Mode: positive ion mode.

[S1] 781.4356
141.018; 46 (C6H5O4+) | 145.050; 12 (C6H9O4+) | 149.132; 13 | 159.029; 12 (C6H7O5+) | 219.174; 13 (C15H23O+) | 231.174; 31 (C16H23O+) | 367.300; 19 (C26H39O+) | 395.331; 23 (C28H43O+) |
407.331; 90 (C29H43O+) | 425.341; 100 (C29H45O2+)
Which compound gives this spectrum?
Ion C41H65O14+, likely [M+H]+ of C41H64O14; structure open. Observed at 7.1 min.

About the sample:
Organism: Galega officinalis
Mass spectrometer: Orbitrap Fusion
Run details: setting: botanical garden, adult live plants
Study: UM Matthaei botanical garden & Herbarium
Tags: Plant peptides
